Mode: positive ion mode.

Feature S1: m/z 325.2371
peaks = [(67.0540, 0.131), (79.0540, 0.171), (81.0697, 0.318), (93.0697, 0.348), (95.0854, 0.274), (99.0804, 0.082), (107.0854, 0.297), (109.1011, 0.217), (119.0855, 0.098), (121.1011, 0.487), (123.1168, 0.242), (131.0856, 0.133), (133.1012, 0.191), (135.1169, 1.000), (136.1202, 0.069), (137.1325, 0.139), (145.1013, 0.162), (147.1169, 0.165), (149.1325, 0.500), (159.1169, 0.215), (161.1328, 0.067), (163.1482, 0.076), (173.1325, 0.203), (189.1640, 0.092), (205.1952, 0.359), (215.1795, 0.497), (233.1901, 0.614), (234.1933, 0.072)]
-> Likely the lipid MG 16:3 (C19H32O4, [M+H]+). (p = 0.88). Retention 16.5 min.
Peak formulas, by exact mass: m/z 67.0540 C5H7+; m/z 79.0540 C6H7+; m/z 81.0697 C6H9+; m/z 93.0697 C7H9+; m/z 95.0854 C7H11+; m/z 99.0804 C6H11O+; m/z 107.0854 C8H11+; m/z 109.1011 C8H13+; m/z 119.0855 C9H11+; m/z 121.1011 C9H13+; m/z 123.1168 C9H15+; m/z 131.0856 C10H11+ loss of C9H22O4; m/z 133.1012 C10H13+ loss of C9H20O4; m/z 135.1169 C10H15+ loss of C9H18O4; m/z 137.1325 C10H17+ loss of C9H16O4; m/z 145.1013 C11H13+ loss of C8H20O4; m/z 147.1169 C11H15+ loss of C8H18O4; m/z 149.1325 C11H17+ loss of C8H16O4; m/z 159.1169 C12H15+ loss of C7H18O4; m/z 161.1328 C12H17+ loss of C7H16O4; m/z 163.1482 C12H19+ loss of C7H14O4; m/z 173.1325 C13H17+ loss of C6H16O4; m/z 189.1640 C14H21+ loss of C5H12O4; m/z 205.1952 C15H25+ loss of C4H8O4; m/z 215.1795 C16H23+ loss of C3H10O4; m/z 233.1901 C16H25O+ loss of C3H8O3

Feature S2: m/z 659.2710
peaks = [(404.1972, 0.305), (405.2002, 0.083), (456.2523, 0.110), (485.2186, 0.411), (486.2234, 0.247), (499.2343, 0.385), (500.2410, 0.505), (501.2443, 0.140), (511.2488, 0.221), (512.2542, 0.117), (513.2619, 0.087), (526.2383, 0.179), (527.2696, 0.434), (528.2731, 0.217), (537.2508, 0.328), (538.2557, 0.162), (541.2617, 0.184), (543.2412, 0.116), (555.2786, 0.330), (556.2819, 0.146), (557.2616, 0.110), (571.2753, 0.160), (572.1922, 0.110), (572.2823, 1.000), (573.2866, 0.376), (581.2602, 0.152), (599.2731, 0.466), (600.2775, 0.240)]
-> Ion formula probably C35H39N4O9+. A better scan would help confirm this. Retention 16.6 min.

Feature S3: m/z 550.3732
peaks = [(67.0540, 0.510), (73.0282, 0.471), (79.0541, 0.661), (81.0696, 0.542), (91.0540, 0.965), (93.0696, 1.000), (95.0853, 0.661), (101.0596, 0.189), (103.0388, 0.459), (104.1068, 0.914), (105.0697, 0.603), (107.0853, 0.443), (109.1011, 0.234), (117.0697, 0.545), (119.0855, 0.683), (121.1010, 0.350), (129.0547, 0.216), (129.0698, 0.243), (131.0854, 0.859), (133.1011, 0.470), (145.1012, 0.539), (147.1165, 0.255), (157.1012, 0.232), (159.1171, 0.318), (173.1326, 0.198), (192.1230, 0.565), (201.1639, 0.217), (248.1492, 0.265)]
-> Ion formula probably C31H52NO7+. A better scan would help confirm this. (p = 0.75). Retention 16.6 min.
Peak formulas, by exact mass: m/z 67.0540 C5H7+; m/z 73.0282 C3H5O2+; m/z 79.0541 C6H7+; m/z 81.0696 C6H9+; m/z 91.0540 C7H7+; m/z 93.0696 C7H9+; m/z 95.0853 C7H11+; m/z 101.0596 C5H9O2+; m/z 103.0388 C4H7O3+; m/z 104.1068 C5H14NO+; m/z 105.0697 C8H9+; m/z 107.0853 C8H11+; m/z 109.1011 C8H13+; m/z 117.0697 C9H9+; m/z 119.0855 C9H11+; m/z 121.1010 C9H13+; m/z 129.0547 C6H9O3+; m/z 129.0698 C10H9+; m/z 131.0854 C10H11+; m/z 133.1011 C10H13+; m/z 145.1012 C11H13+; m/z 147.1165 C11H15+; m/z 157.1012 C12H13+; m/z 159.1171 C12H15+; m/z 173.1326 C13H17+; m/z 192.1230 C8H18NO4+; m/z 201.1639 C15H21+; m/z 248.1492 C11H22NO5+

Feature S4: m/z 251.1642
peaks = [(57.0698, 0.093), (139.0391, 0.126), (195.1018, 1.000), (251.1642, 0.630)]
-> Tentatively 3,5-Di-Tert-Butyl-4-Hydroxybenzoic Acid, CC(C)(C)c1cc(C(=O)O)cc(C(C)(C)C)c1O (C15H22O3, [M+H]+). Class: Benzene and substituted derivatives. (p = 0.57). Retention 16.7 min.
Possible structures for C15H22O3 [M+H]+ (probability): 57% 3,5-Di-Tert-Butyl-4-Hydroxybenzoic Acid, CC(C)(C)c1cc(C(=O)O)cc(C(C)(C)C)c1O; 43% none of these
Peak formulas, by exact mass: m/z 57.0698 C4H9+ loss of C11H14O3; m/z 139.0391 C7H7O3+ loss of C8H16; m/z 195.1018 C11H15O3+ loss of C4H8; m/z 251.1642 precursor

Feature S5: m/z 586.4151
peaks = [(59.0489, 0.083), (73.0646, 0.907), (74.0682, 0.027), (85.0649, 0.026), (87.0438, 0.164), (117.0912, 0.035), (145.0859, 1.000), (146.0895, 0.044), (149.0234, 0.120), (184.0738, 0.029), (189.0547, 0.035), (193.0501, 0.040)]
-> Ion C28H60NO11+, likely [M+NH4]+ of C28H56O11; structure open. (p = 0.76). Retention 16.8 min.
Peak formulas, by exact mass: m/z 59.0489 C3H7O+; m/z 73.0646 C4H9O+; m/z 87.0438 C4H7O2+; m/z 145.0859 C7H13O3+; m/z 149.0234 C8H5O3+

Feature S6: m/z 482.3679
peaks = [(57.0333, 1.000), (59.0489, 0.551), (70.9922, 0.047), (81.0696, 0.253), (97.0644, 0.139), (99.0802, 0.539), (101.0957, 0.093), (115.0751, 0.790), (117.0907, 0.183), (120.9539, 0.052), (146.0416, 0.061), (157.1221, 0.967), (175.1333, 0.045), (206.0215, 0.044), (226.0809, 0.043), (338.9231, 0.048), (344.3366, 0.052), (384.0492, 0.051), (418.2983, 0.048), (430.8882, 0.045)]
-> Ion C24H52NO8+, likely [M+NH4]+ of C24H48O8; structure open. Class: Organooxygen compounds. (p = 0.88). Retention 16.9 min.
Possible structures for C24H48O8 [M+NH4]+ (probability): 22% C=CCOCC(C)OCC(C)OCC(C)OCC(C)OCC(C)OCC(C)OCC(C)O (in silico); 78% none of these
Peak formulas, by exact mass: m/z 57.0333 C3H5O+; m/z 59.0489 C3H7O+; m/z 81.0696 C6H9+; m/z 97.0644 C6H9O+; m/z 99.0802 C6H11O+; m/z 101.0957 C6H13O+; m/z 115.0751 C6H11O2+; m/z 117.0907 C6H13O2+; m/z 157.1221 C9H17O2+; m/z 175.1333 C9H19O3+

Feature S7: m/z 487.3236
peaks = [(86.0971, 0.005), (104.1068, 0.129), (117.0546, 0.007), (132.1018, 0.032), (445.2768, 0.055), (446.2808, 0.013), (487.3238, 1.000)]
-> Ion formula C24H48NaO8+; adduct and structure open. A better scan would help confirm this. Retention 16.9 min.

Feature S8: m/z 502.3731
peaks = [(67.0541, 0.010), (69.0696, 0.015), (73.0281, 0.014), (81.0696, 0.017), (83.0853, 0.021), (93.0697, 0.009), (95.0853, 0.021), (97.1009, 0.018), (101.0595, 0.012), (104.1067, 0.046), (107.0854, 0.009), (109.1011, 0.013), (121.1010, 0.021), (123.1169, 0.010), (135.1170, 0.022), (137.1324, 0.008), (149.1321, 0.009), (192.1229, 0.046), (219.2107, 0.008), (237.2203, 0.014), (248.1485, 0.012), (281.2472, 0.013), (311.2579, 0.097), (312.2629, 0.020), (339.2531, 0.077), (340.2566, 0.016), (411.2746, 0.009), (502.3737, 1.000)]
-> Ranked ion formulas (unconfirmed): C27H52NO7+ (91% of fragment height). Assuming C27H52NO7+: assigned ions: 339.2531 C20H35O4+, 311.2579 C19H35O3+, 281.2472 C18H33O2+, 248.1485 C11H22NO5+, 237.2203 C16H29O+, 219.2107 C16H27+, 192.1229 C8H18NO4+, 149.1321 C11H17+, 137.1324 C10H17+, 135.1170 C10H15+, 123.1169 C9H15+, 121.1010 C9H13+, 109.1011 C8H13+, 107.0854 C8H11+, 104.1067 C5H14NO+, 101.0595 C5H9O2+, 97.1009 C7H13+, 95.0853 C7H11+, 93.0697 C7H9+, 83.0853 C6H11+, 81.0696 C6H9+, 73.0281 C3H5O2+, 69.0696 C5H9+, 67.0541 C5H7+. Retention 17.1 min.

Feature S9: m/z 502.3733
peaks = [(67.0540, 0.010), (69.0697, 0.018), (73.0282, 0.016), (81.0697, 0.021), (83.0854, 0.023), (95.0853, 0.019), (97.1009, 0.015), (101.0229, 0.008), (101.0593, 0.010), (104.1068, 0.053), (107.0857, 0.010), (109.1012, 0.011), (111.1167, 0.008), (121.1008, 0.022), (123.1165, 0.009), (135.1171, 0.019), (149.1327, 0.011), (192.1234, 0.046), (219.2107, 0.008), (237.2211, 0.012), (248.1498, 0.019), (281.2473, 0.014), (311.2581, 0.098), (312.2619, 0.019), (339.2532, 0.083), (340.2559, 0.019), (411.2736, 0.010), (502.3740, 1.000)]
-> Ion formula probably C27H52NO7+. The call may need more than this one scan. (p = 0.55). Retention 17.1 min.
Peak formulas, by exact mass: m/z 67.0540 C5H7+; m/z 69.0697 C5H9+; m/z 73.0282 C3H5O2+; m/z 81.0697 C6H9+; m/z 83.0854 C6H11+; m/z 95.0853 C7H11+; m/z 97.1009 C7H13+; m/z 101.0229 C4H5O3+; m/z 101.0593 C5H9O2+; m/z 107.0857 C8H11+; m/z 109.1012 C8H13+; m/z 111.1167 C8H15+; m/z 121.1008 C9H13+; m/z 123.1165 C9H15+; m/z 135.1171 C10H15+; m/z 149.1327 C11H17+; m/z 192.1234 C8H18NO4+; m/z 219.2107 C16H27+; m/z 237.2211 C16H29O+; m/z 248.1498 C11H22NO5+; m/z 281.2473 C18H33O2+; m/z 311.2581 C19H35O3+ loss of C8H17NO4; m/z 339.2532 C20H35O4+ loss of C7H17NO3; m/z 502.3740 precursor

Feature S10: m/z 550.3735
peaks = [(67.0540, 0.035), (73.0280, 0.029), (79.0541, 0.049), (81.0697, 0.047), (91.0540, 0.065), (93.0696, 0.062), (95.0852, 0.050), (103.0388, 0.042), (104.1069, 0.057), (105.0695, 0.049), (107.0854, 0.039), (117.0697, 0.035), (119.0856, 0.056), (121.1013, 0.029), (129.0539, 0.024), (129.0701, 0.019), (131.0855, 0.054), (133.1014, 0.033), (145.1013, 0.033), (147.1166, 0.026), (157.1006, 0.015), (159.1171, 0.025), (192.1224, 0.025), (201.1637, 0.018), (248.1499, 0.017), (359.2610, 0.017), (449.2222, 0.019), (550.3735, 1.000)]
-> Ranked ion formulas (unconfirmed): C31H52NO7+ (100% of fragment height). Assuming C31H52NO7+: peaks explained: 248.1499 C11H22NO5+, 201.1637 C15H21+, 192.1224 C8H18NO4+, 159.1171 C12H15+, 157.1006 C12H13+, 147.1166 C11H15+, 145.1013 C11H13+, 133.1014 C10H13+, 131.0855 C10H11+, 129.0701 C10H9+, 129.0539 C6H9O3+, 121.1013 C9H13+, 119.0856 C9H11+, 117.0697 C9H9+, 107.0854 C8H11+, 105.0695 C8H9+, 104.1069 C5H14NO+, 103.0388 C4H7O3+, 95.0852 C7H11+, 93.0696 C7H9+, 91.0540 C7H7+, 81.0697 C6H9+, 79.0541 C6H7+, 73.0280 C3H5O2+, 67.0540 C5H7+. Retention 17.2 min.

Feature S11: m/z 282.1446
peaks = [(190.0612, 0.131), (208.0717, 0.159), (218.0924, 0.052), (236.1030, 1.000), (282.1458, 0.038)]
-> Tentatively CCOC(=O)C(=CNc1cc(C)nn1C)C(=O)OCC (C13H19N3O4, [M+H]+). (p = 0.52). Retention 17.3 min.
Possible structures for C13H19N3O4 [M+H]+ (probability): 52% CCOC(=O)C(=CNc1cc(C)nn1C)C(=O)OCC; 6% CCOC(=O)C(=CNc1ccnn1CC)C(=O)OCC; 5% CCOC(=O)Nc1cc(NC(=O)OCC)c(C)nc1C; 37% none of these
Peak formulas, by exact mass: m/z 208.0717 C9H10N3O3+ loss of C4H10O; m/z 218.0924 C11H12N3O2+ loss of C2H8O2; m/z 236.1030 C11H14N3O3+ loss of C2H6O; m/z 282.1458 precursor

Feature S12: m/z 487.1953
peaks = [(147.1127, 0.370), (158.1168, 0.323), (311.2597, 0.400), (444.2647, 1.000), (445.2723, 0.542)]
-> Ion formula C26H31O9+; adduct and structure open. A better scan would help confirm this. Retention 17.4 min.

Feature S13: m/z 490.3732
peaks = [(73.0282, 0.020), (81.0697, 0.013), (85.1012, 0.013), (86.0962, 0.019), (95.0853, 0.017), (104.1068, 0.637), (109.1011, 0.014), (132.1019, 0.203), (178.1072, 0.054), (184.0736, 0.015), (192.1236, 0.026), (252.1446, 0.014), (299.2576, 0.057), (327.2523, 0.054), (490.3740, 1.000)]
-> [M+H]+ of C26H51NO7; probably LDGCC 16:0, CCCCCCCCCCCCCCCC(=O)OCC(O)COC(OCC[N+](C)(C)C)C(=O)[O-] or a near isomer. (p = 0.81). Retention 17.5 min.
Possible structures for C26H51NO7 [M+H]+ (probability): 81% LDGCC 16:0, CCCCCCCCCCCCCCCC(=O)OCC(O)COC(OCC[N+](C)(C)C)C(=O)[O-]; 19% none of these
Peak formulas, by exact mass: m/z 104.1068 C5H14NO+; m/z 132.1019 C6H14NO2+; m/z 178.1072 C7H16NO4+; m/z 192.1236 C8H18NO4+; m/z 299.2576 C18H35O3+ loss of C8H17NO4; m/z 327.2523 C19H35O4+ loss of C7H17NO3; m/z 490.3740 precursor

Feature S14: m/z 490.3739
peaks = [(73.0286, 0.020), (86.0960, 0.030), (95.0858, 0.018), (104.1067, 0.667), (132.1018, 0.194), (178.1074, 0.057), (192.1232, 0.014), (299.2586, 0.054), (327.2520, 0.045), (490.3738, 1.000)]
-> [M+H]+ of C26H51NO7; probably LDGCC 16:0, CCCCCCCCCCCCCCCC(=O)OCC(O)COC(OCC[N+](C)(C)C)C(=O)[O-] or a near isomer. (p = 0.81). Retention 17.5 min.
Possible structures for C26H51NO7 [M+H]+ (probability): 81% LDGCC 16:0, CCCCCCCCCCCCCCCC(=O)OCC(O)COC(OCC[N+](C)(C)C)C(=O)[O-]; 19% none of these
Peak formulas, by exact mass: m/z 86.0960 C5H12N+; m/z 104.1067 C5H14NO+; m/z 132.1018 C6H14NO2+; m/z 178.1074 C7H16NO4+; m/z 299.2586 C18H35O3+ loss of C8H17NO4; m/z 327.2520 C19H35O4+ loss of C7H17NO3; m/z 490.3738 precursor

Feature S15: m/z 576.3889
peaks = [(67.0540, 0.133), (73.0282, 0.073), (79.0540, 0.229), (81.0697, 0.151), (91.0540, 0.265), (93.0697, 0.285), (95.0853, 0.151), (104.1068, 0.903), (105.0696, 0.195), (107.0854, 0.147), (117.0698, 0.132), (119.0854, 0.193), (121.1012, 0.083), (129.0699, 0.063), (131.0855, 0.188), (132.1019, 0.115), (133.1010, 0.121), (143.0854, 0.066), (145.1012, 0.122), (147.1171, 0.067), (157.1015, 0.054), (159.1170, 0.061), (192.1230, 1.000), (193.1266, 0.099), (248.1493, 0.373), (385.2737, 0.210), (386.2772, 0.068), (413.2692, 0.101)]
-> Ion formula probably C33H54NO7+. (p = 0.82). Retention 17.6 min.
Peak formulas, by exact mass: m/z 67.0540 C5H7+; m/z 73.0282 C3H5O2+; m/z 79.0540 C6H7+; m/z 81.0697 C6H9+; m/z 91.0540 C7H7+; m/z 93.0697 C7H9+; m/z 95.0853 C7H11+; m/z 104.1068 C5H14NO+; m/z 105.0696 C8H9+; m/z 107.0854 C8H11+; m/z 117.0698 C9H9+; m/z 119.0854 C9H11+; m/z 121.1012 C9H13+; m/z 129.0699 C10H9+; m/z 131.0855 C10H11+; m/z 132.1019 C6H14NO2+; m/z 133.1010 C10H13+; m/z 143.0854 C11H11+; m/z 145.1012 C11H13+; m/z 147.1171 C11H15+; m/z 157.1015 C12H13+; m/z 159.1170 C12H15+; m/z 192.1230 C8H18NO4+; m/z 248.1493 C11H22NO5+; m/z 385.2737 C25H37O3+ loss of C8H17NO4; m/z 413.2692 C26H37O4+ loss of C7H17NO3

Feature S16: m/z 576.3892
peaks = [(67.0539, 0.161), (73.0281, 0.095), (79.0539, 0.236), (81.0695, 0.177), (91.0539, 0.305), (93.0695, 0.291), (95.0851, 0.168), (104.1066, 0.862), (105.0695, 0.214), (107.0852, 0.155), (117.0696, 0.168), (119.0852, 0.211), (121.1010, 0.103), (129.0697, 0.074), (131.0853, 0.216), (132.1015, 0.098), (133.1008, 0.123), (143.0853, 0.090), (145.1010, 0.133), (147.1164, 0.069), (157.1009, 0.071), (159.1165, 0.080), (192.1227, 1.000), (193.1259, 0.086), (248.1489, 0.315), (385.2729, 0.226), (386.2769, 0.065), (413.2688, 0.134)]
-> Ion formula probably C33H54NO7+. (p = 0.82). Retention 17.6 min.
Peak formulas, by exact mass: m/z 67.0539 C5H7+; m/z 73.0281 C3H5O2+; m/z 79.0539 C6H7+; m/z 81.0695 C6H9+; m/z 91.0539 C7H7+; m/z 93.0695 C7H9+; m/z 95.0851 C7H11+; m/z 104.1066 C5H14NO+; m/z 105.0695 C8H9+; m/z 107.0852 C8H11+; m/z 117.0696 C9H9+; m/z 119.0852 C9H11+; m/z 121.1010 C9H13+; m/z 129.0697 C10H9+; m/z 131.0853 C10H11+; m/z 132.1015 C6H14NO2+; m/z 133.1008 C10H13+; m/z 143.0853 C11H11+; m/z 145.1010 C11H13+; m/z 147.1164 C11H15+; m/z 157.1009 C12H13+; m/z 159.1165 C12H15+; m/z 192.1227 C8H18NO4+; m/z 248.1489 C11H22NO5+; m/z 385.2729 C25H37O3+ loss of C8H17NO4; m/z 413.2688 C26H37O4+ loss of C7H17NO3

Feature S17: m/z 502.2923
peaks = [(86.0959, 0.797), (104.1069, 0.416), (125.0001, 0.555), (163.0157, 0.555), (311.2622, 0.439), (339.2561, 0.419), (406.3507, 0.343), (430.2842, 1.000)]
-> Ion formula probably C25H45NO7P+. A better scan would help confirm this. (p = 0.81). Retention 17.7 min.
Peak formulas, by exact mass: m/z 86.0959 C5H12N+; m/z 104.1069 C5H14NO+; m/z 125.0001 C2H6O4P+; m/z 163.0157 C5H8O4P+; m/z 339.2561 C23H33NO+•

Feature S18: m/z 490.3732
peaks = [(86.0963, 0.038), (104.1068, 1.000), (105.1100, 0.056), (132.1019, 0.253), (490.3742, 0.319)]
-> [M+H]+ of C26H51NO7; probably LDGCC 16:0, CCCCCCCCCCCCCCCC(=O)OCC(O)COC(OCC[N+](C)(C)C)C(=O)[O-] or a near isomer. (p = 0.84). Retention 17.8 min.
Possible structures for C26H51NO7 [M+H]+ (probability): 84% LDGCC 16:0, CCCCCCCCCCCCCCCC(=O)OCC(O)COC(OCC[N+](C)(C)C)C(=O)[O-]; 16% none of these
Peak formulas, by exact mass: m/z 104.1068 C5H14NO+; m/z 132.1019 C6H14NO2+; m/z 490.3742 precursor

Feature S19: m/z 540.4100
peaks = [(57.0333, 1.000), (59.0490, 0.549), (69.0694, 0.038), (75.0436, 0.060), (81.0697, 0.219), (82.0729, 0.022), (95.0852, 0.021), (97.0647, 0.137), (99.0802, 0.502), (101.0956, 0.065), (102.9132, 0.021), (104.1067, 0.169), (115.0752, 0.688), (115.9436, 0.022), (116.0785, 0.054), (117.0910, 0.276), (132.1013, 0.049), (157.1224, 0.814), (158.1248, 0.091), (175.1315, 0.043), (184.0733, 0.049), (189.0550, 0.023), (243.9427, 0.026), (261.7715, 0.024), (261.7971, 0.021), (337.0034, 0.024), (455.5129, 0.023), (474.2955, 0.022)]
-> Ion C27H58NO9+, likely [M+NH4]+ of C27H54O9; structure open. (p = 0.89). Retention 17.9 min.
Possible structures for C27H54O9 [M+NH4]+ (probability): 19% C=CCOCC(C)OCC(C)OCC(C)OCC(C)OCC(C)OCC(C)OCC(C)OCC(C)O (in silico); 3% C=CCOC(C)COC(C)COC(C)COC(C)COC(C)COC(C)COC(C)COC(C)CO (in silico); 78% none of these
Peak formulas, by exact mass: m/z 57.0333 C3H5O+; m/z 59.0490 C3H7O+; m/z 75.0436 C3H7O2+; m/z 81.0697 C6H9+; m/z 97.0647 C6H9O+; m/z 99.0802 C6H11O+; m/z 101.0956 C6H13O+; m/z 115.0752 C6H11O2+; m/z 117.0910 C6H13O2+; m/z 157.1224 C9H17O2+

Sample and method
Source given for the study: environmental samples
Acquired on: Q Exactive
Preparation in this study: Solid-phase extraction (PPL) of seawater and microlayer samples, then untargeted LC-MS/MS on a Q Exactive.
This injection: extract: solid-phase extraction (PPL); setting: seaspray mesocosm; material: total organic matter
Data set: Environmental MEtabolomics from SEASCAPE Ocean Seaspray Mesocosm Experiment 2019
